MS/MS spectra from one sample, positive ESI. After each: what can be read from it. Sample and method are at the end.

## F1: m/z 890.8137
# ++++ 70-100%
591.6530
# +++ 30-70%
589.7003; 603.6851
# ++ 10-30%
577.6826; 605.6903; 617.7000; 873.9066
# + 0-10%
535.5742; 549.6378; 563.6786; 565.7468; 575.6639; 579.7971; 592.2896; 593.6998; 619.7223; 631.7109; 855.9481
Tentative composition C56H108NO6+. This scan alone may not settle the call. It comes off at 71.2 min.

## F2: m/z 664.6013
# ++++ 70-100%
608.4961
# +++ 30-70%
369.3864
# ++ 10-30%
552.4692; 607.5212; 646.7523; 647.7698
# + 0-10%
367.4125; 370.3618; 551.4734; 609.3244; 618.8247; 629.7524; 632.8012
Tentative composition C45H78NO2+. This scan alone may not settle the call. It comes off at 71.3 min.

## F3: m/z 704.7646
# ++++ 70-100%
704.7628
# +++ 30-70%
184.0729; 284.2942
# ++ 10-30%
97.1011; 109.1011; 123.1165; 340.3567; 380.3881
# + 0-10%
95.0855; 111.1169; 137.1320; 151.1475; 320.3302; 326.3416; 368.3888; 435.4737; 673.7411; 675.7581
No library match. No confident formula. Small ions: 151.1475 C11H19+, 137.1320 C10H17+, 123.1165 C9H15+, 111.1169 C8H15+, 109.1011 C8H13+, 97.1011 C7H13+, 95.0855 C7H11+. It comes off at 71.3 min.

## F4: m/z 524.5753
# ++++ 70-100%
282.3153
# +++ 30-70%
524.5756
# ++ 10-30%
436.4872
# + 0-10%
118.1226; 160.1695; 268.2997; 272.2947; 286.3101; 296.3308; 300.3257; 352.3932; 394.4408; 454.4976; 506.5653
C35H74NO+; most likely C35H74NO as [M]+. No structure assigned. Class: Organonitrogen compounds. Confidence 0.76. It comes off at 71.4 min.
Peak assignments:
- 524.5756 C35H74NO+ precursor
- 436.4872 C30H62N+ loss of C5H12O
- 300.3257 C19H42NO+
- 296.3308 C20H42N+
- 282.3153 C19H40N+
- 268.2997 C18H38N+

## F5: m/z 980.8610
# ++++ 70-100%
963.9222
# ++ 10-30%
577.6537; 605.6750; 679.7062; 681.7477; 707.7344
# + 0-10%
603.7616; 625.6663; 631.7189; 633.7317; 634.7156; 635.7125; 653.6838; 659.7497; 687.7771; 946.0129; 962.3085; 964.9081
Tentative composition C63H114NO6+. Much of the strong signal is not assigned to this ion. It comes off at 71.4 min.

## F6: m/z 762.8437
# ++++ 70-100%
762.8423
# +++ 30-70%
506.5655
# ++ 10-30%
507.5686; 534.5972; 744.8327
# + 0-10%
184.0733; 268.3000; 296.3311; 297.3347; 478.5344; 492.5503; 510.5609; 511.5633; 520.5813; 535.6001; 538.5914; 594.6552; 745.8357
Tentatively hexadecyl-hydroxy-dioctadecylazanium, CCCCCCCCCCCCCCCCCC[N+](O)(CCCCCCCCCCCCCCCC)CCCCCCCCCCCCCCCCCC or a related isomer (C52H108NO, [M]+). Confidence 0.68. It comes off at 71.6 min.
Peak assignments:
- 762.8423 C52H108NO+ precursor
- 744.8327 C52H106N+ loss of H2O
- 594.6552 C40H84NO+
- 538.5914 C36H76NO+
- 534.5972 C37H76N+
- 520.5813 C36H74N+
- 510.5609 C34H72NO+
- 506.5655 C35H72N+
- 492.5503 C34H70N+
- 296.3311 C20H42N+
- 268.3000 C18H38N+
Structure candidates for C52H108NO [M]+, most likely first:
- hexadecyl-hydroxy-dioctadecylazanium, CCCCCCCCCCCCCCCCCC[N+](O)(CCCCCCCCCCCCCCCC)CCCCCCCCCCCCCCCCCC: 0.68
- none of these: 0.32

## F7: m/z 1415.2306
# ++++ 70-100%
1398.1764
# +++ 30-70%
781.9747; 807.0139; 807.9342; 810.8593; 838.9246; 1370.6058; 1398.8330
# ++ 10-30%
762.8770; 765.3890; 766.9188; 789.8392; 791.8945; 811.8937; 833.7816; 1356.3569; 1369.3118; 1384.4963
Tentative composition C98H160NO4+. Another ion of the same compound would help confirm this. Much of the strong signal is not assigned to this ion. It comes off at 71.6 min.

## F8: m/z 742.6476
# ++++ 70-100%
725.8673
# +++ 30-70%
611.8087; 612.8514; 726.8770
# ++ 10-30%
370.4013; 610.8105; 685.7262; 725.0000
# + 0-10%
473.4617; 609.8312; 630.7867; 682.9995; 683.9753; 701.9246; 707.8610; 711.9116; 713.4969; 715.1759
Tentative composition C51H84NO2+. This scan alone may not settle the call. It comes off at 71.7 min.

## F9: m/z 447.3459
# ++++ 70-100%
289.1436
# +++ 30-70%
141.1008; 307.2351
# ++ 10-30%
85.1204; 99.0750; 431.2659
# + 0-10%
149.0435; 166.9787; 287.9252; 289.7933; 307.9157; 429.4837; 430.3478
Tentative composition C28H47O4+. This scan alone may not settle the call. Much of the strong signal is not assigned to this ion. It comes off at 71.7 min.

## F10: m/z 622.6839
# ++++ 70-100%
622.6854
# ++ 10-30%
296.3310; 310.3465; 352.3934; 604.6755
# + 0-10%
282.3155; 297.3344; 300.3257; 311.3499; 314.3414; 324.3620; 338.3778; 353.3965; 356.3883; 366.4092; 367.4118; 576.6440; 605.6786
C42H88NO+; most likely C42H87NO as [M+H]+. No structure assigned. Confidence 0.83. It comes off at 71.8 min.
Peak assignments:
- 622.6854 C42H88NO+ precursor
- 604.6755 C42H86N+ loss of H2O
- 576.6440 C40H82N+ loss of C2H6O
- 366.4092 C25H52N+
- 356.3883 C23H50NO+
- 352.3934 C24H50N+
- 338.3778 C23H48N+
- 324.3620 C22H46N+
- 314.3414 C20H44NO+
- 310.3465 C21H44N+
- 300.3257 C19H42NO+
- 296.3310 C20H42N+
- 282.3155 C19H40N+

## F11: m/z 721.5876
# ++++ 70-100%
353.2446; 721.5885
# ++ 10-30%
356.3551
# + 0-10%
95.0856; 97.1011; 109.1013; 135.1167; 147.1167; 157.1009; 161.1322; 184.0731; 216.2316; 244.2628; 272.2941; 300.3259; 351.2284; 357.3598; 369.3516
Tentatively the lipid CE 22:5 (C49H78O2, [M+Na]+). Confidence 0.57. It comes off at 71.8 min.
Peak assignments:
- 721.5885 C49H78NaO2+ precursor
- 369.3516 C27H45+
- 353.2446 C22H34NaO2+
- 157.1009 C12H13+

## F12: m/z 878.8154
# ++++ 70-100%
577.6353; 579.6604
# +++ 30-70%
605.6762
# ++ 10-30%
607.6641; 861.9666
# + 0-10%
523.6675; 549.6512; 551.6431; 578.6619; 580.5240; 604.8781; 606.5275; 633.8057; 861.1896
Tentative composition C55H108NO6+. This scan alone may not settle the call. It comes off at 71.8 min.

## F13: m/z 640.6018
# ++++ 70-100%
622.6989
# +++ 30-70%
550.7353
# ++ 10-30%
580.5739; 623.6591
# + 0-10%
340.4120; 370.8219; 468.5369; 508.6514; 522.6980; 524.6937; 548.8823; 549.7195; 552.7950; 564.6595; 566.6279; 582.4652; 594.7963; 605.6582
Tentative composition C43H78NO2+. This scan alone may not settle the call. It comes off at 71.8 min.

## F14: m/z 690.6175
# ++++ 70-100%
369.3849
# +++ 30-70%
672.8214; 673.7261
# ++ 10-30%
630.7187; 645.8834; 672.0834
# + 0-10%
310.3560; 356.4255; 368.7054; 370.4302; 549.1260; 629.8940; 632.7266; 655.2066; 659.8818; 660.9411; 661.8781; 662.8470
Tentative composition C47H80NO2+. This scan alone may not settle the call. It comes off at 71.8 min.

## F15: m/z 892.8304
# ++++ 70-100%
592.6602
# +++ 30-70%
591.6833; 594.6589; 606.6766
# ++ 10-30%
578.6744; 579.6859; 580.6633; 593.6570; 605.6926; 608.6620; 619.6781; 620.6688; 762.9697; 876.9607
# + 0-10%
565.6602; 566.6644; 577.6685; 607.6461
Tentative composition C56H110NO6+. It comes off at 71.9 min.

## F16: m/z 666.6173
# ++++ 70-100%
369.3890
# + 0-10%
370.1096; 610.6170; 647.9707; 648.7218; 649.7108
Ion formula C45H80NO2+; adduct and structure open. This scan alone may not settle the call. Much of the strong signal is not assigned to this ion. It comes off at 71.9 min.

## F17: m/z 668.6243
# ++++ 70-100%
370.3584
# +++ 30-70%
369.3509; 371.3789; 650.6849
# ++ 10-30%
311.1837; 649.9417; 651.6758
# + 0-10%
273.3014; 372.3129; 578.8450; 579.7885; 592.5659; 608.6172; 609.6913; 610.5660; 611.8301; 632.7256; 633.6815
Tentatively the lipid CE 18:2 (C45H76O2, [M+NH4]+). What was isolated is the M+2 isotope of that ion. Confidence 0.64. It comes off at 72.0 min.

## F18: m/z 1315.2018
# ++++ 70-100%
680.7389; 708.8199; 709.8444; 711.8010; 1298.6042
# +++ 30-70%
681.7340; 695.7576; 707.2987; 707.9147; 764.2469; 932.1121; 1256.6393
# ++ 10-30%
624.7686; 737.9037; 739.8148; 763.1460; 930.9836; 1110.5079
Tentative composition C90H156NO4+. Another ion of the same compound would help confirm this. Much of the strong signal is not assigned to this ion. It comes off at 72.0 min.

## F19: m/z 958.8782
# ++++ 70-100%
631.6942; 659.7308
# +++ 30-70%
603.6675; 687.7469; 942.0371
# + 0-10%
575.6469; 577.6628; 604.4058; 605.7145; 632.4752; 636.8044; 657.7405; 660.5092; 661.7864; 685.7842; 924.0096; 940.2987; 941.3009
Tentative composition C61H116NO6+. This scan alone may not settle the call. It comes off at 72.2 min.

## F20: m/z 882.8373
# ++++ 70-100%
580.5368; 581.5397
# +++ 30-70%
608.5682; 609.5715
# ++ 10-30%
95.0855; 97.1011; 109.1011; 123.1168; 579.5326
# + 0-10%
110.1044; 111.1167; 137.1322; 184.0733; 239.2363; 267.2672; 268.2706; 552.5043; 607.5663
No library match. No confident formula. Small ions: 137.1322 C10H17+, 123.1168 C9H15+, 111.1167 C8H15+, 109.1011 C8H13+, 97.1011 C7H13+, 95.0855 C7H11+. It comes off at 72.2 min.

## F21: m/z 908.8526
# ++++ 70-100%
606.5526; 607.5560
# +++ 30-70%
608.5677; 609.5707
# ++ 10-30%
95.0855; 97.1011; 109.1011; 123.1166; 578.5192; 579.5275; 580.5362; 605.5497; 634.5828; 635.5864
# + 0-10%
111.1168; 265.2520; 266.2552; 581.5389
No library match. No confident formula. Small ions: 123.1166 C9H15+, 111.1168 C8H15+, 109.1011 C8H13+, 97.1011 C7H13+, 95.0855 C7H11+. It comes off at 72.2 min.

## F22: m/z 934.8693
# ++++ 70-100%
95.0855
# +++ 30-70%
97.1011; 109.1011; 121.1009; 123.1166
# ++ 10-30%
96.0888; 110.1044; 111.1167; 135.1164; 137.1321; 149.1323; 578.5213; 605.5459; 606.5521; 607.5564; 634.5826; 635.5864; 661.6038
Tentative composition C59H114NO6+. What was isolated is the M+2 isotope of that ion. Confidence 0.71. It comes off at 72.2 min.

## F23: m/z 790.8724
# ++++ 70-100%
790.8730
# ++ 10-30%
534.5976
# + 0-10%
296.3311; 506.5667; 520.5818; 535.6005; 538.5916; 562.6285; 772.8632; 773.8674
Tentatively N,N-dioctadecyloctadecan-1-amine oxide, CCCCCCCCCCCCCCCCCC[N+]([O-])(CCCCCCCCCCCCCCCCCC)CCCCCCCCCCCCCCCCCC or a related isomer (C54H111NO, [M+H]+). Confidence 0.60. It comes off at 72.3 min.
Peak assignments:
- 790.8730 C54H112NO+ precursor
- 772.8632 C54H110N+ loss of H2O
- 562.6285 C39H80N+
- 538.5916 C36H76NO+
- 534.5976 C37H76N+
- 520.5818 C36H74N+
- 506.5667 C35H72N+
- 296.3311 C20H42N+
Structure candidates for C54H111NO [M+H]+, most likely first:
- N,N-dioctadecyloctadecan-1-amine oxide, CCCCCCCCCCCCCCCCCC[N+]([O-])(CCCCCCCCCCCCCCCCCC)CCCCCCCCCCCCCCCCCC: 0.60
- none of these: 0.40

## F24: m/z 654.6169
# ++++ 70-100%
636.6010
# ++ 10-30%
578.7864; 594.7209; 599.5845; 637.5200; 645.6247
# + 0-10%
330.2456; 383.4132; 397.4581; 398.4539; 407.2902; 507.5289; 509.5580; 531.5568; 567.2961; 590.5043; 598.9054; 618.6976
Tentative composition C44H80NO2+. It comes off at 72.3 min.

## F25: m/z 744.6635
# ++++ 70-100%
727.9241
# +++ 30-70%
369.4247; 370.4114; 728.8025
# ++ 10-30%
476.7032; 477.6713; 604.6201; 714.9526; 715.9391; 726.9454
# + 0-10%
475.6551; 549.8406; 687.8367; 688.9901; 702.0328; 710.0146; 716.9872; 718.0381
Tentative composition C51H86NO2+. This scan alone may not settle the call. It comes off at 72.3 min.

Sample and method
Source: Homo sapiens
Acquired on: LTQ Orbitrap Velos
Preparation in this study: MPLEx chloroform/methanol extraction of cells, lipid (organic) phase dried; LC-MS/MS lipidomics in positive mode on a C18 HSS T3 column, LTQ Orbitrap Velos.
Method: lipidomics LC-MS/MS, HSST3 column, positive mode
Material: primary lung fibroblasts
Treatment: icMERS-CoV infection
Time: 36 h
Data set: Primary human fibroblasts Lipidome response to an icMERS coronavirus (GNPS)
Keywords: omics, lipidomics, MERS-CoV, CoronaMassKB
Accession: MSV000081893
